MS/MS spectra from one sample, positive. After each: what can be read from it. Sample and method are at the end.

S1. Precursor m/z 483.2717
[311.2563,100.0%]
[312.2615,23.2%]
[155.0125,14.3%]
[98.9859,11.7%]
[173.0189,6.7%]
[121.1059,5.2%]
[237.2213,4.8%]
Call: Ion formula C22H44O9P+; adduct and structure open. This scan alone may not settle the call. Retention time: 394 s.

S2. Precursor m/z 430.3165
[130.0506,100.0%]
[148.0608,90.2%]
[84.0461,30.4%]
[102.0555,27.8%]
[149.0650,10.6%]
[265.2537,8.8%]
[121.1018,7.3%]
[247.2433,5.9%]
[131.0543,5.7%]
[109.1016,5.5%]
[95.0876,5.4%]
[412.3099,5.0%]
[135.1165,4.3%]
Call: Tentatively 2-(12-hydroxyoctadecanoylamino)pentanedioic acid, CCCCCCC(O)CCCCCCCCCCC(=O)NC(CCC(=O)O)C(=O)O or a related isomer (C23H43NO6, [M+H]+). Class: Carboxylic acids and derivatives. Retention time: 403 s.
Fragment ions: m/z 102.0555 C4H8NO2+; m/z 109.1016 C8H13+; m/z 121.1018 C9H13+; m/z 130.0506 C5H8NO3+; m/z 135.1165 C10H15+; m/z 148.0608 C5H10NO4+; m/z 247.2433 C18H31+; m/z 265.2537 C18H33O+
Structure candidates for C23H43NO6 [M+H]+, most likely first: 2-(12-hydroxyoctadecanoylamino)pentanedioic acid, CCCCCCC(O)CCCCCCCCCCC(=O)NC(CCC(=O)O)C(=O)O, p=0.33; 3-hydroxyoctadecanoyl glutamic acid, CCCCCCCCCCCCCCCC(O)CC(=O)NC(CCC(=O)O)C(=O)O (in silico), p=0.06; other, p=0.61

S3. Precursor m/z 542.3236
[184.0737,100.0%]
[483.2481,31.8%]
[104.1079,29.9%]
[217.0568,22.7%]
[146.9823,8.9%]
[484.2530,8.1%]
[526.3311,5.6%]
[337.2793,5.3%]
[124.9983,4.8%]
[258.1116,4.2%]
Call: Best ion formula, uncertain: C26H50NNaO7P+. Class: Glycerophospholipids. Retention time: 407 s.
Fragment ions: m/z 104.1079 C5H14NO+; m/z 146.9823 C2H5NaO4P+; m/z 483.2481 C23H41NaO7P+ loss of C3H9N

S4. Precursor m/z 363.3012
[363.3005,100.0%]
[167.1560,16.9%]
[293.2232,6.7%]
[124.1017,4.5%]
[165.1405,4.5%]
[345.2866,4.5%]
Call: Ion formula C22H39N2O2+; adduct and structure open. This scan alone may not settle the call. Retention time: 410 s.

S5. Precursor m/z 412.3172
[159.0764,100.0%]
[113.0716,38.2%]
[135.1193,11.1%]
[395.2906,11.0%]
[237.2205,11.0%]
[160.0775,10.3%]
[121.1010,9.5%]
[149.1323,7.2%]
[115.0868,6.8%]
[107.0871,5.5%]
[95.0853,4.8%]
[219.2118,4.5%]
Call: Tentatively the lipid FA 16:1 amide of citrulline (C22H41N3O4, [M+H]+). Retention time: 411 s.
Fragment ions: m/z 95.0853 C7H11+; m/z 113.0716 C5H9N2O+; m/z 115.0868 C5H11N2O+; m/z 121.1010 C9H13+; m/z 149.1323 C11H17+; m/z 159.0764 C6H11N2O3+; m/z 219.2118 C16H27+; m/z 395.2906 C22H39N2O4+ loss of NH3

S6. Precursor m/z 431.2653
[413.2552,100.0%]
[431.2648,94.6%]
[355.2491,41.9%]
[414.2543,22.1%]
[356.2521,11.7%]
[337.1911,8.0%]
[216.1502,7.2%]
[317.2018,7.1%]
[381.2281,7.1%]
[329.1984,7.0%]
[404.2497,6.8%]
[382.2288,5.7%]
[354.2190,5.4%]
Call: Neutral losses: H2O to 413.2552. Ranked ion formulas (unconfirmed): C23H35N4O4+ (71% of fragment height). Top candidate: [M+H]+ of C23H34N4O4. Under C23H35N4O4+: fragment formulas: 413.2552 C23H33N4O3+, 381.2281 C22H29N4O2+, 355.2491 C21H31N4O+, 354.2190 C21H28N3O2+, 337.1911 C21H25N2O2+, 329.1984 C18H25N4O2+, 317.2018 C22H25N2+, 216.1502 C13H18N3+. Retention time: 425 s.

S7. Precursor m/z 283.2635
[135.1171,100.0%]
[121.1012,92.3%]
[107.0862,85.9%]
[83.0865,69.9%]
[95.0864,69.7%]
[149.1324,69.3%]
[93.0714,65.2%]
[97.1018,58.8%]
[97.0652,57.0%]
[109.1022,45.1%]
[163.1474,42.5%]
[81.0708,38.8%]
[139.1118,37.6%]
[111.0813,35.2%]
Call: Likely formula C18H34O2 ([M+H]+, ion C18H35O2+). Class: Fatty Acyls. Retention time: 457 s.
Fragment ions: m/z 81.0708 C6H9+; m/z 83.0865 C6H11+; m/z 95.0864 C7H11+; m/z 97.0652 C6H9O+; m/z 97.1018 C7H13+; m/z 107.0862 C8H11+; m/z 109.1022 C8H13+; m/z 111.0813 C7H11O+; m/z 121.1012 C9H13+; m/z 135.1171 C10H15+; m/z 139.1118 C9H15O+; m/z 149.1324 C11H17+

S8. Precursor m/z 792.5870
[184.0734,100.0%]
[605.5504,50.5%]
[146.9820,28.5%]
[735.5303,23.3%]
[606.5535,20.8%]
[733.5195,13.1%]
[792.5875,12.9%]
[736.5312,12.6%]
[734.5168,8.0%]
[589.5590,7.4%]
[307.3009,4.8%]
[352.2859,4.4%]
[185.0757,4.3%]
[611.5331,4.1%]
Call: Best ion formula, uncertain: C46H83NO7P+. This scan alone may not settle the call. Retention time: 517 s.
Fragment ions: m/z 184.0734 C5H15NO4P+; m/z 307.3009 C21H39O+; m/z 352.2859 C21H38NO3+; m/z 605.5504 C39H73O4+; m/z 733.5195 C43H74O7P+ loss of C3H9N; m/z 734.5168 C42H73NO7P+ loss of C4H10; m/z 736.5312 C42H75NO7P+ loss of C4H8; m/z 792.5875 C46H83NO7P+ precursor

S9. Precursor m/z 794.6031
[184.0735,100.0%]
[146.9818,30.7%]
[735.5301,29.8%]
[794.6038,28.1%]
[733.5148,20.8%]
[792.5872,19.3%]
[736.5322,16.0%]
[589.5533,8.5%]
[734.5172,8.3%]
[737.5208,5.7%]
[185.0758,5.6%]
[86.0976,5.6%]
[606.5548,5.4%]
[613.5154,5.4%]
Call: Neutral losses: C3H9N to 735.5301. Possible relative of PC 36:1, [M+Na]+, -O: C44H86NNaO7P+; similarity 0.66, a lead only. Retention time: 532 s.

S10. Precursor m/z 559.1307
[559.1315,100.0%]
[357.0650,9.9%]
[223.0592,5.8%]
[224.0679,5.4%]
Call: Best ion formula, uncertain: C25H27N4O7S2+. Retention time: 534 s.
Fragment ions: m/z 223.0592 C9H9N3O4+•; m/z 224.0679 C9H10N3O4+; m/z 559.1315 C25H27N4O7S2+ precursor
Structure candidates for C25H26N4O7S2 [M+H]+, most likely first: COc1cccc(C=NNC(=O)C2CN(S(=O)(=O)c3ccccc3)CCN2S(=O)(=O)c2ccccc2)c1O, p=0.33; other, p=0.67

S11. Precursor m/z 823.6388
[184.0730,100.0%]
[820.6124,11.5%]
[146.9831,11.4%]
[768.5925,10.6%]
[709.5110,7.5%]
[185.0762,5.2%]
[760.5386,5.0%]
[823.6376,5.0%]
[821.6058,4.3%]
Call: Tentatively the lipid PC O-40:5 (C48H88NO7P, [M+H]+). What was isolated is the M+1 isotope of that ion. Retention time: 555 s.

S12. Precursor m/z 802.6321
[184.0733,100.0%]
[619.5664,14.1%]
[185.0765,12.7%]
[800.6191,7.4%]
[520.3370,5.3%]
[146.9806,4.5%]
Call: Likely formula C45H88NO8P ([M+H]+, ion C45H89NO8P+). Class: Glycerophospholipids. Retention time: 566 s.
Fragment ions: m/z 184.0733 C5H15NO4P+; m/z 619.5664 C40H75O4+

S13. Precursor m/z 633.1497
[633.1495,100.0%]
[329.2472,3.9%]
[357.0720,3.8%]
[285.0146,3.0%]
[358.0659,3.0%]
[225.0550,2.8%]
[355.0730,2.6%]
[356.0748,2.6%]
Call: Reads as siloxane background ion. This scan alone may not settle the call. Retention time: 568 s.

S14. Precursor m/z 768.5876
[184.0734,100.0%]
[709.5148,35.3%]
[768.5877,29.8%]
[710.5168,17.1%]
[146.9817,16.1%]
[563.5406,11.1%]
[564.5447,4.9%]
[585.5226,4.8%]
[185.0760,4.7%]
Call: Best ion formula, uncertain: C44H83NO7P+. This scan alone may not settle the call. Retention time: 571 s.
Fragment ions: m/z 184.0734 C5H15NO4P+; m/z 563.5406 C37H71O3+; m/z 768.5877 C44H83NO7P+ precursor

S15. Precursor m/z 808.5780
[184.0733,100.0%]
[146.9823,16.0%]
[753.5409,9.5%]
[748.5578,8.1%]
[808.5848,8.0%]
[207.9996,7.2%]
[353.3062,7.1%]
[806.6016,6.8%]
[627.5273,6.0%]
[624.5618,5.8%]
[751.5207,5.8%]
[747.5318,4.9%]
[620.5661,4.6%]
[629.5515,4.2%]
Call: Best ion formula, uncertain: C44H82NNaO8P+. What was isolated is the M+2 isotope of that ion. Retention time: 571 s.

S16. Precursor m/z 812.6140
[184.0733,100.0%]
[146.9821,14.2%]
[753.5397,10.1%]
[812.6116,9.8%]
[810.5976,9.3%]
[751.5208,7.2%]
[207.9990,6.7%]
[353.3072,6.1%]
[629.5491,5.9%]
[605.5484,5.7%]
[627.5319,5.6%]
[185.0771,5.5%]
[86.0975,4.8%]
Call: Likely formula C46H86NO8P ([M+H]+, ion C46H87NO8P+). Class: Glycerophospholipids. This scan alone may not settle the call. Retention time: 573 s.
Fragment ions: m/z 86.0975 C5H12N+; m/z 184.0733 C5H15NO4P+; m/z 353.3072 C22H41O3+; m/z 629.5491 C41H73O4+; m/z 812.6116 C46H87NO8P+ precursor

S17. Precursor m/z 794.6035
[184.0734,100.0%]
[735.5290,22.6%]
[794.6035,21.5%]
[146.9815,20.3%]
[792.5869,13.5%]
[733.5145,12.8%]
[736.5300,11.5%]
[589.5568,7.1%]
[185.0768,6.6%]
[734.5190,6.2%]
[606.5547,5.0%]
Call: Tentatively the lipid PC O-38:5 (C46H84NO7P, [M+H]+). This ion alone may not settle the call. Retention time: 578 s.
Fragment ions: m/z 184.0734 C5H15NO4P+; m/z 589.5568 C39H73O3+; m/z 736.5300 C42H75NO7P+ loss of C4H10; m/z 794.6035 C46H85NO7P+ precursor

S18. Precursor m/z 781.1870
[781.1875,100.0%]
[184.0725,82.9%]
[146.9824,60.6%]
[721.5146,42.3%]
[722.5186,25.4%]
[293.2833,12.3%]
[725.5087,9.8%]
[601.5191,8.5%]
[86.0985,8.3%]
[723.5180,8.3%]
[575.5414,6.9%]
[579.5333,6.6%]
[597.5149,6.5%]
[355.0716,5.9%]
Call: Reads as siloxane background ion. This scan alone may not settle the call. Retention time: 626 s.

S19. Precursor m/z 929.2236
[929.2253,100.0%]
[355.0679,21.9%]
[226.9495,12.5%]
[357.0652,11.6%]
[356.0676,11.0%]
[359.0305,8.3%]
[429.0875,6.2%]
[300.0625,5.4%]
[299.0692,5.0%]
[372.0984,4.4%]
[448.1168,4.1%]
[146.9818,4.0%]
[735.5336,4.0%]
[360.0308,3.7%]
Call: Reads as siloxane background ion. Retention time: 679 s.

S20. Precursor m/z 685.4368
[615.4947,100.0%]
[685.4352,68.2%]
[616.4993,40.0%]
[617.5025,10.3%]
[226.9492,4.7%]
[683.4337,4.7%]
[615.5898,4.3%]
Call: Ion formula C42H63NaO4P+; adduct and structure open. This ion alone may not settle the call. Some main peaks are unassigned, so the spectrum may be mixed. Retention time: 710 s.

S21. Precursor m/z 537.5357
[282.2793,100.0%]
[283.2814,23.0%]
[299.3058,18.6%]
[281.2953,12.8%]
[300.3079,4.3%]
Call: Tentatively N-[2-(hexadecanoylamino)ethyl]hexadecanamide, CCCCCCCCCCCCCCCC(=O)NCCNC(=O)CCCCCCCCCCCCCCC or a related isomer (C34H68N2O2, [M+H]+). Class: Fatty Acyls. Retention time: 715 s.
Fragment ions: m/z 281.2953 C18H37N2+; m/z 282.2793 C18H36NO+; m/z 299.3058 C18H39N2O+
Structure candidates for C34H68N2O2 [M+H]+, most likely first: N-[2-(hexadecanoylamino)ethyl]hexadecanamide, CCCCCCCCCCCCCCCC(=O)NCCNC(=O)CCCCCCCCCCCCCCC, p=0.68; other, p=0.32

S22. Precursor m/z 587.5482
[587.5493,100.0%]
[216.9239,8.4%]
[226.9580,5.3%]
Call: Best ion formula, uncertain: C36H72N2NaO2+. This ion alone may not settle the call. Retention time: 723 s.

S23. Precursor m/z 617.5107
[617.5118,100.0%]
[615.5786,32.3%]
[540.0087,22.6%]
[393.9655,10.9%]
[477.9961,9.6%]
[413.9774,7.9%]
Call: Reads as inorganic or metal-containing ion. Retention time: 749 s.

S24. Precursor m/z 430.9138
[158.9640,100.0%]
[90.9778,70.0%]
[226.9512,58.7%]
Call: Reads as salt cluster ion (C6H6O12Na7+). Retention time: 789 s.

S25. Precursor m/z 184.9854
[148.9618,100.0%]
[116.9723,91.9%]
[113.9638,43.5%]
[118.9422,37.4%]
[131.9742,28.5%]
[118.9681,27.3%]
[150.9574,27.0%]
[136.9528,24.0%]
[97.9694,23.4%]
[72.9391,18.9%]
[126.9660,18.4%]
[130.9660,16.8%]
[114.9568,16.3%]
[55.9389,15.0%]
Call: Reads as inorganic or metal-containing ion. Retention time: 796 s.

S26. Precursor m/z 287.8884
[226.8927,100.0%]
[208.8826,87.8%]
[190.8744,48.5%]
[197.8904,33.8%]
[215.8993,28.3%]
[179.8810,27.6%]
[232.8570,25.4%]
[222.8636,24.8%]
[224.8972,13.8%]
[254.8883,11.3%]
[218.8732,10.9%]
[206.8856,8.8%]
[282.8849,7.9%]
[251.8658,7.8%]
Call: Reads as inorganic or metal-containing ion. Retention time: 797 s.

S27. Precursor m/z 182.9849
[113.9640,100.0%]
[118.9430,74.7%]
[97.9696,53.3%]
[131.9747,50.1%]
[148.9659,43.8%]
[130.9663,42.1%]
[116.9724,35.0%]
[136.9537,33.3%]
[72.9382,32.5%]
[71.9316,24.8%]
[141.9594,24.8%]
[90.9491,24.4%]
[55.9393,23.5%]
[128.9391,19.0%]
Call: Reads as inorganic or metal-containing ion. Retention time: 798 s.

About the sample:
Source given for the study: food metagenome
Acquired on: maXis
Material: food and beverage
Method: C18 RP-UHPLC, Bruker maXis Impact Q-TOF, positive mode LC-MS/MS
Extract: ethanol
Title: Global Foodomics dataset 3500
